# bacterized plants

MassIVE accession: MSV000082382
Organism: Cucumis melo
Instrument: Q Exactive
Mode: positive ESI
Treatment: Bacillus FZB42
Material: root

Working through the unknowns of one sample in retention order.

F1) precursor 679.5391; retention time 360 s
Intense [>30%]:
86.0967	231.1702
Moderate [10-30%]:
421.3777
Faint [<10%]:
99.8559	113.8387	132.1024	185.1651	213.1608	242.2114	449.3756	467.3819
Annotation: Tentative composition C38H71N4O6+.
Assigned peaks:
  m/z 86.0967 C5H12N+
  m/z 132.1024 C6H14NO2+
  m/z 185.1651 C10H21N2O+
  m/z 213.1608 C11H21N2O2+
  m/z 231.1702 C11H23N2O3+
  m/z 449.3756 C27H49N2O3+
  m/z 467.3819 C22H51N4O6+

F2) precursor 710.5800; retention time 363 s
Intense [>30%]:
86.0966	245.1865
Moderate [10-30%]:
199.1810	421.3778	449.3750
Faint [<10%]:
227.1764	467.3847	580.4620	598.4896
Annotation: Tentative composition C39H76N5O6+.
Assigned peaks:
  m/z 86.0966 C5H12N+
  m/z 199.1810 C11H23N2O+
  m/z 227.1764 C12H23N2O2+
  m/z 245.1865 C12H25N2O3+
  m/z 449.3750 C27H49N2O3+
  m/z 467.3847 C27H51N2O4+
Candidates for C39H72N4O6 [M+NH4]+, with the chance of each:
  CCCCCCCCCCCCC1CC(=O)NC(CC(C)C)C(=O)NC(CC(C)C)C(=O)NC(CC(C)C)C(=O)NC(CC(C)C)C(=O)O1 (in silico): 10%
  none of these: 90%

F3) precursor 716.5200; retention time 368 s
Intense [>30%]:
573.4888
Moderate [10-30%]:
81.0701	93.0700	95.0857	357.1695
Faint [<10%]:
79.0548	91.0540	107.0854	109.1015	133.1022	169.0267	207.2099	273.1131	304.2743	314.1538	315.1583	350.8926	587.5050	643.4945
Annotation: Ion C39H75NO8P+, likely [M+NH4]+ of C39H71O8P; structure open.
Assigned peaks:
  m/z 79.0548 C6H7+
  m/z 81.0701 C6H9+
  m/z 91.0540 C7H7+
  m/z 93.0700 C7H9+
  m/z 95.0857 C7H11+
  m/z 107.0854 C8H11+
  m/z 109.1015 C8H13+
  m/z 133.1022 C10H13+
  m/z 169.0267 C4H10O5P+
  m/z 207.2099 C15H27+
  m/z 273.1131 C16H17O4+
  m/z 573.4888 C37H65O4+
  m/z 587.5050 C38H67O4+
Candidates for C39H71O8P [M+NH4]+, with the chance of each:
  CCC=CCC=CCC=CCCCCCCCC(=O)OC(COC(=O)CCCCCCCCCCCCCCC)COP(=O)(O)OCC: 17%
  CCC=CCC=CCC=CCCCCCC(=O)OC(COC(=O)CCCCCCCCCCCCCCCCC)COP(=O)(O)OCC: 7%
  CCC=CCC=CCC=CCCCCCCCCCC(=O)OC(COC(=O)CCCCCCCCCCCCC)COP(=O)(O)OCC: 4%
  none of these: 72%

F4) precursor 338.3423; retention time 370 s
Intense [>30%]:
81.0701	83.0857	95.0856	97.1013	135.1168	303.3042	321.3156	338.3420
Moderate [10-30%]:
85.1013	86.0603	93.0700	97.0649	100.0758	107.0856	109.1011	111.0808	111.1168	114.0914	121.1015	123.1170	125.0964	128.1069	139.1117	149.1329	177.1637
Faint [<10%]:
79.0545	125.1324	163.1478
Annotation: Ion C22H44NO+, likely [M+H]+ of C22H43NO; structure open.
Assigned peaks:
  m/z 79.0545 C6H7+
  m/z 81.0701 C6H9+
  m/z 83.0857 C6H11+
  m/z 85.1013 C6H13+
  m/z 86.0603 C4H8NO+
  m/z 93.0700 C7H9+
  m/z 95.0856 C7H11+
  m/z 97.0649 C6H9O+
  m/z 97.1013 C7H13+
  m/z 100.0758 C5H10NO+
  m/z 107.0856 C8H11+
  m/z 109.1011 C8H13+
  m/z 111.0808 C7H11O+
  m/z 111.1168 C8H15+
  m/z 114.0914 C6H12NO+
  m/z 121.1015 C9H13+
  m/z 123.1170 C9H15+
  m/z 125.0964 C8H13O+
  m/z 125.1324 C9H17+
  m/z 128.1069 C7H14NO+
  m/z 135.1168 C10H15+
  m/z 139.1117 C9H15O+
  m/z 149.1329 C11H17+
  m/z 163.1478 C12H19+
  m/z 177.1637 C13H21+
  m/z 303.3042 C22H39+ (H2O + NH3 lost)
  m/z 321.3156 C22H41O+ (NH3 lost)
  m/z 338.3420 C22H44NO+ (precursor)

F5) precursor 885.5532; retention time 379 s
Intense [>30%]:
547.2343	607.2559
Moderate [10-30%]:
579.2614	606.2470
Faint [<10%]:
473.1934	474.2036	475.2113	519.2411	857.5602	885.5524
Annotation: [M+H]+ of C55H72N4O6; a weak lead is Pheophytin-b, C=Cc1c(C)c2cc3nc(c4c5[nH]c(cc6nc(cc1[nH]2)C(C=O)=C6CC)c(C)c5C(=O)C4C(=O)OC)C(CCC(=O)OCC=C(C)CCCC(C)CCCC(C)CCCC(C)C)C3C or something close to it.
Assigned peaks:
  m/z 519.2411 C32H31N4O3+
  m/z 547.2343 C33H31N4O4+
  m/z 579.2614 C34H35N4O5+
  m/z 606.2470 C35H34N4O6+•
  m/z 607.2559 C35H35N4O6+
  m/z 885.5524 C55H73N4O6+ (precursor)
Candidates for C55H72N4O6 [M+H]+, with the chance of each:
  Pheophytin-b, C=Cc1c(C)c2cc3nc(c4c5[nH]c(cc6nc(cc1[nH]2)C(C=O)=C6CC)c(C)c5C(=O)C4C(=O)OC)C(CCC(=O)OCC=C(C)CCCC(C)CCCC(C)CCCC(C)C)C3C: 67%
  none of these: 33%

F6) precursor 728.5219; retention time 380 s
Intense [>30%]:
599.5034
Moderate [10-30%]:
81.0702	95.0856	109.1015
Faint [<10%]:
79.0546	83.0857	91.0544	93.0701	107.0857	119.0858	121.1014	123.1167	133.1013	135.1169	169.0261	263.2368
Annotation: Likely CCCCCC=CCC=CCCCCCCCC(=O)OCC(COP(=O)(O)OC)OC(=O)CCCCCCCC=CCC=CCCCCC or a close isomer (C40H71O8P, [M+NH4]+). Likely class: Glycerophospholipids.
Assigned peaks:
  m/z 79.0546 C6H7+
  m/z 81.0702 C6H9+
  m/z 83.0857 C6H11+
  m/z 91.0544 C7H7+
  m/z 93.0701 C7H9+
  m/z 95.0856 C7H11+
  m/z 107.0857 C8H11+
  m/z 109.1015 C8H13+
  m/z 119.0858 C9H11+
  m/z 121.1014 C9H13+
  m/z 123.1167 C9H15+
  m/z 133.1013 C10H13+
  m/z 135.1169 C10H15+
  m/z 169.0261 C4H10O5P+
  m/z 263.2368 C18H31O+
  m/z 599.5034 C39H67O4+
Candidates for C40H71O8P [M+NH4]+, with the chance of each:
  CCCCCC=CCC=CCCCCCCCC(=O)OCC(COP(=O)(O)OC)OC(=O)CCCCCCCC=CCC=CCCCCC: 74%
  CCC=CCC=CCC=CCCCCCCCCCC(=O)OC(COC(=O)CCCCCCCC=CCCCCCC)COP(=O)(O)OC: 3%
  none of these: 23%

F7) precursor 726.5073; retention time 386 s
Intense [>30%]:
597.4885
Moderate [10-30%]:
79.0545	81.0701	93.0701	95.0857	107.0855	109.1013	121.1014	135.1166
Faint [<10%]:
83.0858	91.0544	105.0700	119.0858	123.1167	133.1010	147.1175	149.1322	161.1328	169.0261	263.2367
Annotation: [M+NH4]+ of C40H69O8P; a weak lead is CCC=CCC=CCC=CCCCCCCCC(=O)OC(COC(=O)CCCCCCCC=CCC=CCCCCC)COP(=O)(O)OC or something close to it. Likely class: Glycerophospholipids.
Assigned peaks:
  m/z 79.0545 C6H7+
  m/z 81.0701 C6H9+
  m/z 83.0858 C6H11+
  m/z 91.0544 C7H7+
  m/z 93.0701 C7H9+
  m/z 95.0857 C7H11+
  m/z 105.0700 C8H9+
  m/z 107.0855 C8H11+
  m/z 109.1013 C8H13+
  m/z 119.0858 C9H11+
  m/z 121.1014 C9H13+
  m/z 123.1167 C9H15+
  m/z 133.1010 C10H13+
  m/z 135.1166 C10H15+
  m/z 147.1175 C11H15+
  m/z 149.1322 C11H17+
  m/z 161.1328 C12H17+
  m/z 169.0261 C4H10O5P+
  m/z 263.2367 C18H31O+
Candidates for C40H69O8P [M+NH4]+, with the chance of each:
  CCC=CCC=CCC=CCCCCCCCC(=O)OC(COC(=O)CCCCCCCC=CCC=CCCCCC)COP(=O)(O)OC: 66%
  CCC=CCC=CCC=CCCCCCCCCCC(=O)OC(COC(=O)CCCCCCCC=CCC=CCCC)COP(=O)(O)OC: 4%
  none of these: 30%

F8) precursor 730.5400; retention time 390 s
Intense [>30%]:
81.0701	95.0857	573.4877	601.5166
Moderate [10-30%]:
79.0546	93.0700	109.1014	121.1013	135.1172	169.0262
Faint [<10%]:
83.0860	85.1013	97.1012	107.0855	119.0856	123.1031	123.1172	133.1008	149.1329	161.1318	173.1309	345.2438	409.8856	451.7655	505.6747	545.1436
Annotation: Tentative composition C40H77NO8P+.
Assigned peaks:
  m/z 79.0546 C6H7+
  m/z 81.0701 C6H9+
  m/z 83.0860 C6H11+
  m/z 85.1013 C6H13+
  m/z 93.0700 C7H9+
  m/z 95.0857 C7H11+
  m/z 97.1012 C7H13+
  m/z 107.0855 C8H11+
  m/z 109.1014 C8H13+
  m/z 119.0856 C9H11+
  m/z 121.1013 C9H13+
  m/z 123.1172 C9H15+
  m/z 135.1172 C10H15+
  m/z 149.1329 C11H17+
  m/z 161.1318 C12H17+
  m/z 169.0262 C4H10O5P+
  m/z 573.4877 C37H65O4+
  m/z 601.5166 C39H69O4+

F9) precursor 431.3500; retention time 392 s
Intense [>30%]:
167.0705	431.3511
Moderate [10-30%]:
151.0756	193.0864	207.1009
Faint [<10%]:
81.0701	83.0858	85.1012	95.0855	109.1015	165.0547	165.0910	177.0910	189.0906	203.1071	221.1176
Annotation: Ion C28H47O3+, likely [M+H]+ of C28H46O3; structure open.
Assigned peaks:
  m/z 81.0701 C6H9+
  m/z 85.1012 C6H13+
  m/z 95.0855 C7H11+
  m/z 109.1015 C8H13+
  m/z 151.0756 C9H11O2+
  m/z 165.0547 C9H9O3+
  m/z 165.0910 C10H13O2+
  m/z 167.0705 C9H11O3+
  m/z 177.0910 C11H13O2+
  m/z 193.0864 C11H13O3+
  m/z 203.1071 C13H15O2+
  m/z 207.1009 C12H15O3+
  m/z 221.1176 C13H17O3+
  m/z 431.3511 C28H47O3+ (precursor)
Candidates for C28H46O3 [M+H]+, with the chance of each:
  CC(=CCC1=C(O)C(C)=C(C)C(=O)C1=O)CCCC(C)CCCC(C)CCCC(C)C: 25%
  CC1=C(C)C2=C(CCC(C)(CCCC(C)CCCC(C)CCCC(C)C)O2)C(=O)C1=O: 19%
  2-hexadecyl-2,7,8-trimethyl-3,4-dihydrochromene-5,6-dione, CCCCCCCCCCCCCCCCC1(C)CCC2=C(O1)C(C)=C(C)C(=O)C2=O: 3%
  none of these: 53%

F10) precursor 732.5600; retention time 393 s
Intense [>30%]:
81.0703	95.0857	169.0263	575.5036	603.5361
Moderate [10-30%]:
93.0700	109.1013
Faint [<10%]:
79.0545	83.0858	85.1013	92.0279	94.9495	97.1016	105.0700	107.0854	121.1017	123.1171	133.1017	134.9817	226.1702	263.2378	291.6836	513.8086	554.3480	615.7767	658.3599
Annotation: Ion C40H79NO8P+, likely [M+NH4]+ of C40H75O8P; structure open.
Assigned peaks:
  m/z 79.0545 C6H7+
  m/z 81.0703 C6H9+
  m/z 83.0858 C6H11+
  m/z 85.1013 C6H13+
  m/z 93.0700 C7H9+
  m/z 95.0857 C7H11+
  m/z 97.1016 C7H13+
  m/z 105.0700 C8H9+
  m/z 107.0854 C8H11+
  m/z 109.1013 C8H13+
  m/z 121.1017 C9H13+
  m/z 123.1171 C9H15+
  m/z 133.1017 C10H13+
  m/z 169.0263 C4H10O5P+
  m/z 263.2378 C18H31O+
  m/z 575.5036 C37H67O4+
  m/z 603.5361 C39H71O4+
Candidates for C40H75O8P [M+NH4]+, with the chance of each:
  CCCCCC=CCC=CCCCCCCCC(=O)OC(COC(=O)CCCCCCCCCCCCCCC)COP(=O)(O)OCCC: 30%
  CCCCCC=CCC=CCCCCCCCCCC(=O)OC(COC(=O)CCCCCCCCCCCCCCC)COP(=O)(O)OC: 15%
  CCCCCCCCC=CCCCCCCCC(=O)OCC(COP(=O)(O)OC)OC(=O)CCCCCCCC=CCCCCCCCC: 12%
  none of these: 43%

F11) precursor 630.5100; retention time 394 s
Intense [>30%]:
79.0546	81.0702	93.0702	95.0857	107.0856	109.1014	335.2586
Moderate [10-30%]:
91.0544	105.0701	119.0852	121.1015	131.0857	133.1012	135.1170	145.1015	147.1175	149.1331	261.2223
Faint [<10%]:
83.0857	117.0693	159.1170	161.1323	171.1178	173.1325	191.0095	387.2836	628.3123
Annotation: Tentative composition C39H68NO5+.
Assigned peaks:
  m/z 79.0546 C6H7+
  m/z 81.0702 C6H9+
  m/z 83.0857 C6H11+
  m/z 91.0544 C7H7+
  m/z 93.0702 C7H9+
  m/z 95.0857 C7H11+
  m/z 105.0701 C8H9+
  m/z 107.0856 C8H11+
  m/z 109.1014 C8H13+
  m/z 117.0693 C9H9+
  m/z 119.0852 C9H11+
  m/z 121.1015 C9H13+
  m/z 131.0857 C10H11+
  m/z 133.1012 C10H13+
  m/z 135.1170 C10H15+
  m/z 145.1015 C11H13+
  m/z 147.1175 C11H15+
  m/z 149.1331 C11H17+
  m/z 159.1170 C12H15+
  m/z 161.1323 C12H17+
  m/z 171.1178 C13H15+
  m/z 173.1325 C13H17+
  m/z 261.2223 C18H29O+
  m/z 335.2586 C21H35O3+

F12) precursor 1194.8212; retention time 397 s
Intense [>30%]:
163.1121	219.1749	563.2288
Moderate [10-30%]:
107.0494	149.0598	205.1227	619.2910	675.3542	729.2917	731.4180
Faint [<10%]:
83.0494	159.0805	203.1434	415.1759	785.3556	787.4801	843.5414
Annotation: [M+NH4]+ of C73H108O12, probably Antioxidant 1010, CC(C)(C)c1cc(CCC(=O)OCC(COC(=O)CCc2cc(C(C)(C)C)c(O)c(C(C)(C)C)c2)(COC(=O)CCc2cc(C(C)(C)C)c(O)c(C(C)(C)C)c2)COC(=O)CCc2cc(C(C)(C)C)c(O)c(C(C)(C)C)c2)cc(C(C)(C)C)c1O.
Assigned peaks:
  m/z 83.0494 C5H7O+
  m/z 107.0494 C7H7O+ hydroxybenzyl
  m/z 149.0598 C9H9O2+
  m/z 163.1121 C11H15O+
  m/z 203.1434 C14H19O+
  m/z 205.1227 C13H17O2+
  m/z 219.1749 C15H23O+ (piece *Cc1cc(C(C)(C)C)c(O)c(C(C)(C)C)c1)
  m/z 415.1759 C23H27O7+
  m/z 675.3542 C40H51O9+
  m/z 729.2917 C41H45O12+
  m/z 731.4180 C44H59O9+
  m/z 785.3556 C45H53O12+
  m/z 787.4801 C48H67O9+
Candidates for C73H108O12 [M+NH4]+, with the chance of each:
  Antioxidant 1010, CC(C)(C)c1cc(CCC(=O)OCC(COC(=O)CCc2cc(C(C)(C)C)c(O)c(C(C)(C)C)c2)(COC(=O)CCc2cc(C(C)(C)C)c(O)c(C(C)(C)C)c2)COC(=O)CCc2cc(C(C)(C)C)c(O)c(C(C)(C)C)c2)cc(C(C)(C)C)c1O: 85%
  none of these: 15%

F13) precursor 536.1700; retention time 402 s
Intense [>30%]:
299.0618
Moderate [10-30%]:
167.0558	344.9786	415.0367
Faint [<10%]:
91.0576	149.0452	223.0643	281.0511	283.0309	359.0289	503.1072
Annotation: Reads as siloxane background ion.

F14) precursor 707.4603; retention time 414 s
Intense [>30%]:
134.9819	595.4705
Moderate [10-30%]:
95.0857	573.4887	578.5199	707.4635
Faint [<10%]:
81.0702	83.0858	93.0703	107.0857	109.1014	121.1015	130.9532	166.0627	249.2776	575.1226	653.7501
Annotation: Ion C38H69NaO8P+, likely [M+Na]+ of C38H69O8P; structure open. Likely class: Glycerophospholipids.
Assigned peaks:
  m/z 81.0702 C6H9+
  m/z 83.0858 C6H11+
  m/z 93.0703 C7H9+
  m/z 95.0857 C7H11+
  m/z 107.0857 C8H11+
  m/z 109.1014 C8H13+
  m/z 121.1015 C9H13+
  m/z 130.9532 C3O4P+
  m/z 134.9819 CH5NaO4P+
  m/z 707.4635 C38H69NaO8P+ (precursor)
Candidates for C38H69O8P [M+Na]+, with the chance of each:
  CCC=CCC=CCC=CCCCCCCCC(=O)OC(COC(=O)CCCCCCCCCCCCCCC)COP(=O)(O)OC: 30%
  CCC=CCC=CCC=CCCCCCCCC(=O)OCC(COP(=O)(O)OC)OC(=O)CCCCCCCCCCCCCCC (in silico): 4%
  CCCCC=CCC=CCCCCCCCC(=O)OC(COC(=O)CCCCCCCC=CCCCCCCC)COP(=O)(O)OC: 3%
  none of these: 63%

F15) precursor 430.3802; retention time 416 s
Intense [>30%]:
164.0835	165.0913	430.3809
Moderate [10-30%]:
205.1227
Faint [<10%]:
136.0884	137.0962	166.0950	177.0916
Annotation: No confident formula. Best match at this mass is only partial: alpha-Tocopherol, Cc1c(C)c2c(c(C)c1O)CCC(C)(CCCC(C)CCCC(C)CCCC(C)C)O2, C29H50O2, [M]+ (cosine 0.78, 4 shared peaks).
